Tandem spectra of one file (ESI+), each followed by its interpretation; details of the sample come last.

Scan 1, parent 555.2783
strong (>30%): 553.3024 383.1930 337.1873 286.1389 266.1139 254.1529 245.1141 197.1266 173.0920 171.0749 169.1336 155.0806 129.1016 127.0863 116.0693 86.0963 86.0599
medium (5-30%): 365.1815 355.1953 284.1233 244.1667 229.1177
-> Ion formula probably C24H39N6O9+. This ion alone may not settle the call. Confidence 0.77. It comes off at 139 s.
Peak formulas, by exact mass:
86.0599 C4H8NO+
86.0963 C5H12N+
127.0863 C6H11N2O+
129.1016 C6H13N2O+
155.0806 C7H11N2O2+
169.1336 C9H17N2O+
171.0749 C5H9N5O2+•
173.0920 C7H13N2O3+
197.1266 C8H15N5O+•
229.1177 C10H17N2O4+
254.1529 C17H20NO+
266.1139 C12H16N3O4+
284.1233 C12H18N3O5+
286.1389 C12H20N3O5+
383.1930 C17H27N4O6+

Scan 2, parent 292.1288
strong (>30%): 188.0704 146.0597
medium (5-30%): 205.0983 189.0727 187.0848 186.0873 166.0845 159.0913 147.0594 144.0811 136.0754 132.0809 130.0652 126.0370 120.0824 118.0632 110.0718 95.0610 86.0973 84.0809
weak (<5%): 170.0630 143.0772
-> Tentatively NC(CO)C(=O)NC(Cc1c[nH]c2ccccc12)C(=O)O or a related isomer (C14H17N3O4, [M+H]+). Class: Carboxylic acids and derivatives. Confidence 0.64. It comes off at 141 s.
Peak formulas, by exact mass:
84.0809 C5H10N+
86.0973 C5H12N+
95.0610 C5H7N2+
110.0718 C5H8N3+
130.0652 C9H8N+
132.0809 C9H10N+
136.0754 C8H10NO+
144.0811 C10H10N+
146.0597 C9H8NO+
159.0913 C10H11N2+
186.0873 C7H12N3O3+
188.0704 C11H10NO2+
Possible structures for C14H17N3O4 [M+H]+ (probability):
NC(CO)C(=O)NC(Cc1c[nH]c2ccccc12)C(=O)O (64%)
something else (36%)

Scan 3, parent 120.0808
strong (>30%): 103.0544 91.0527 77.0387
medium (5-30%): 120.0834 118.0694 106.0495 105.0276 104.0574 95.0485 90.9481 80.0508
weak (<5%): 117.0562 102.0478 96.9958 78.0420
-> Ion formula probably C8H10N+. May be an in-source fragment. Confidence 0.79. It comes off at 141 s.
Peak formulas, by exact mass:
77.0387 C6H5+
103.0544 C8H7+

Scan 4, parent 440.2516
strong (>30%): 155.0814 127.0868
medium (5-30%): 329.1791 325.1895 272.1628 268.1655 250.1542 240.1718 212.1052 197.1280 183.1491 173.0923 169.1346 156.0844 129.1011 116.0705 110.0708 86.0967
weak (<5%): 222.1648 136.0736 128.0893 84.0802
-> Tentatively CC(C)CC(NC(=O)C1CCCN1C(=O)CN)C(=O)NCC(=O)N1CCCC1C(=O)O or a related isomer (C20H33N5O6, [M+H]+). Class: Polypeptides. Confidence 0.51. It comes off at 142 s.
Peak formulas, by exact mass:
84.0802 C5H10N+
86.0967 C5H12N+
110.0708 C5H8N3+
116.0705 C5H10NO2+
127.0868 C6H11N2O+
155.0814 C7H11N2O2+
173.0923 C7H13N2O3+
183.1491 C10H19N2O+
197.1280 C10H17N2O2+
250.1542 C13H20N3O2+
268.1655 C13H22N3O3+
Possible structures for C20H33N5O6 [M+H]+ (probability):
CC(C)CC(NC(=O)C1CCCN1C(=O)CN)C(=O)NCC(=O)N1CCCC1C(=O)O (39%)
CCC(C)C(NC(=O)C1CCCN1C(=O)CN)C(=O)NCC(=O)N1CCCC1C(=O)O (15%)
something else (46%)

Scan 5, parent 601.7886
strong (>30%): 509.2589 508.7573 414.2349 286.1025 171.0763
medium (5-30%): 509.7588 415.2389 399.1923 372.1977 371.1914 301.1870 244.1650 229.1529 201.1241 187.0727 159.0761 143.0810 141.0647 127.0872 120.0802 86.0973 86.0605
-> Fragments with one fitting formula: 159.0761 C6H11N2O3+, 143.0810 C6H11N2O2+, 127.0872 C6H11N2O+, 120.0802 C8H10N+, 86.0973 C5H12N+, 86.0605 C4H8NO+. Commonly read as 86.0973 (leucine or isoleucine immonium), though other structures fit. It comes off at 143 s.

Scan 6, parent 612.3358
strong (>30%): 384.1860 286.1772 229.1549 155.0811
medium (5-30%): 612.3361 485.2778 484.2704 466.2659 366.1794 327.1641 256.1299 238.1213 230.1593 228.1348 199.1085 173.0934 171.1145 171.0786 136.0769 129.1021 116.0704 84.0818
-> Fragments with one fitting formula: 116.0704 C5H10NO2+, 84.0818 C5H10N+. It comes off at 144 s.

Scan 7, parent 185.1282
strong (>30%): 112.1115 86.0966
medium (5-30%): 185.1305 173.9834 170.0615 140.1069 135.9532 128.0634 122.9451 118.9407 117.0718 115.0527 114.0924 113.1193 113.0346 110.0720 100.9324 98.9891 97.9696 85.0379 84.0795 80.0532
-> Likely formula C9H16N2O2 ([M+H]+, ion C9H17N2O2+). Class: Carboxylic acids and derivatives. Confidence 0.80. It comes off at 146 s.
Peak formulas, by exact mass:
86.0966 C5H12N+
112.1115 C7H14N+
113.0346 C4H5N2O2+
140.1069 C8H14NO+

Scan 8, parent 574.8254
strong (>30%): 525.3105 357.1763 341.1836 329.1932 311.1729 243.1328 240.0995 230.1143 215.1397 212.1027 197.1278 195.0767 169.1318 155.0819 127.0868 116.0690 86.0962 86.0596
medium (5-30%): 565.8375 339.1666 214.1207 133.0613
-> Fragments with one fitting formula: 127.0868 C6H11N2O+, 86.0962 C5H12N+, 86.0596 C4H8NO+. Commonly read as 86.0962 (leucine or isoleucine immonium), though other structures fit. It comes off at 147 s.

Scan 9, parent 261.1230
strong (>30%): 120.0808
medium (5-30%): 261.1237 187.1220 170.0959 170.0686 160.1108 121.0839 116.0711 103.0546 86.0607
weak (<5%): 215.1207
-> Tentatively cyclo(Phe-4-Hyp), O=C1C(Cc2ccccc2)N=C(O)C2CC(O)CN12 (C14H16N2O3, [M+H]+). Class: Carboxylic acids and derivatives. Confidence 0.68. It comes off at 149 s.
Peak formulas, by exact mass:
86.0607 C4H8NO+
103.0546 C8H7+
116.0711 C5H10NO2+
120.0808 C8H10N+
170.0959 C12H12N+
187.1220 C12H15N2+
261.1237 C14H17N2O3+ (precursor)
Possible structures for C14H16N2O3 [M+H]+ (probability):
cyclo(Phe-4-Hyp), O=C1C(Cc2ccccc2)N=C(O)C2CC(O)CN12 (68%)
cyclo(-L-Phe-D-6-Hyp), O=C1C(Cc2ccccc2)N=C(O)C2(O)CCCN12 (10%)
something else (22%)

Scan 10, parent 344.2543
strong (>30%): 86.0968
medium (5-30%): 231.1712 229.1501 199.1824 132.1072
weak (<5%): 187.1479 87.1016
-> Likely formula C17H33N3O4 ([M+H]+, ion C17H34N3O4+). Confidence 0.92. It comes off at 151 s.
Peak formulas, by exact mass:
86.0968 C5H12N+
187.1479 C14H19+
231.1712 C11H23N2O3+
Possible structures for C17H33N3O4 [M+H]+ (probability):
Leu-Leu-Val, CC(C)CC(N)C(=O)NC(CC(C)C)C(=O)NC(C(=O)O)C(C)C (8%)
Ile-Leu-Val, CCC(C)C(N)C(=O)NC(CC(C)C)C(=O)NC(C(=O)O)C(C)C (4%)
something else (88%)

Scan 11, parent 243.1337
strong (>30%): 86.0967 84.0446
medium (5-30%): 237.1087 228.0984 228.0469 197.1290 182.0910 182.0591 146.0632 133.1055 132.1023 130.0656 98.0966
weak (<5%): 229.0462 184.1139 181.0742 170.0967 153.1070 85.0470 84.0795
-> Likely formula C11H18N2O4 ([M+H]+, ion C11H19N2O4+). Class: Carboxylic acids and derivatives. Confidence 0.82. It comes off at 152 s.
Peak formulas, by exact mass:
84.0446 C4H6NO+
86.0967 C5H12N+
98.0966 C6H12N+
130.0656 C9H8N+
132.1023 C6H14NO2+
197.1290 C10H17N2O2+
Possible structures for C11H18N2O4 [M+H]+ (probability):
Pyroglutamylleucine, CC(C)CC(NC(=O)C1CCC(=O)N1)C(=O)O (15%)
PyroglutamylIsoleucine, CCC(C)C(NC(=O)C1CCC(=O)N1)C(=O)O (6%)
something else (79%)

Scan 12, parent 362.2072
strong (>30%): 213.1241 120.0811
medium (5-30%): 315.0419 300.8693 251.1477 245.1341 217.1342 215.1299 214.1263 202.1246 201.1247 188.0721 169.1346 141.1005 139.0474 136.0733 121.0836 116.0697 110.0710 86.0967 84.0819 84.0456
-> Likely formula C19H27N3O4 ([M+H]+, ion C19H28N3O4+). Confidence 0.76. It comes off at 152 s.
Peak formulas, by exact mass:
86.0967 C5H12N+
110.0710 C5H8N3+
116.0697 C5H10NO2+
120.0811 C8H10N+
201.1247 C12H15N3+•
213.1241 C10H17N2O3+
217.1342 C13H17N2O+

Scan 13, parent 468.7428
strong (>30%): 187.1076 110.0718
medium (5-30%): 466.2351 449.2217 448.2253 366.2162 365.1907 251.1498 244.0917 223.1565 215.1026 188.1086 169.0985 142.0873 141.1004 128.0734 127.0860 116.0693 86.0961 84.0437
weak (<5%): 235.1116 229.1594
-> Fragments with one fitting formula: 86.0961 C5H12N+, 84.0437 C4H6NO+. It comes off at 155 s.

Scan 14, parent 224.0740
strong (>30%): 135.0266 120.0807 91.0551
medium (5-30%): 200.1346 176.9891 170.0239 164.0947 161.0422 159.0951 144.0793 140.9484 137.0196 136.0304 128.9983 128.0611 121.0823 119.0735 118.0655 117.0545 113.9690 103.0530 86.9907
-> Tentatively 2-benzyl-1,3-thiazolidine-4-carboxylic acid, O=C(O)C1CSC(Cc2ccccc2)N1 (C11H13NO2S, [M+H]+). Class: Carboxylic acids and derivatives. A better scan would help confirm this. Confidence 0.62. It comes off at 155 s.
Peak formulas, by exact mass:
86.9907 C3H3OS+
91.0551 C7H7+
118.0655 C8H8N+
119.0735 C8H9N+•
120.0807 C8H10N+
128.0611 C10H8+•
135.0266 C8H7S+
161.0422 C10H9S+
Possible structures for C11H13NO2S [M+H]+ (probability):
2-benzyl-1,3-thiazolidine-4-carboxylic acid, O=C(O)C1CSC(Cc2ccccc2)N1 (62%)
2-(4-methylphenyl)-1,3-thiazolidine-4-carboxylic acid, Cc1ccc(C2NC(C(=O)O)CS2)cc1 (4%)
something else (34%)

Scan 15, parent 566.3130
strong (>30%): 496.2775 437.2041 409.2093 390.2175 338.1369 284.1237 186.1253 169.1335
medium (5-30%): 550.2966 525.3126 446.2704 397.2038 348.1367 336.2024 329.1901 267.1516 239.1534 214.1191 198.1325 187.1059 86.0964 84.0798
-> Fragments with one fitting formula: 86.0964 C5H12N+, 84.0798 C5H10N+. Commonly read as 86.0964 (leucine or isoleucine immonium), though other structures fit. It comes off at 158 s.

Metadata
Species: Parabacteroides goldsteinii
MS platform: maXis
Sample metadata: medium: fecal culture medium with bile salts; material: bacterial culture; extract: methanol; strain: Parabacteroides goldsteinii CC87F; time: 72 h anaerobic incubation; method: polar C18 reverse phase, positive ESI, maXis Q-ToF
Study: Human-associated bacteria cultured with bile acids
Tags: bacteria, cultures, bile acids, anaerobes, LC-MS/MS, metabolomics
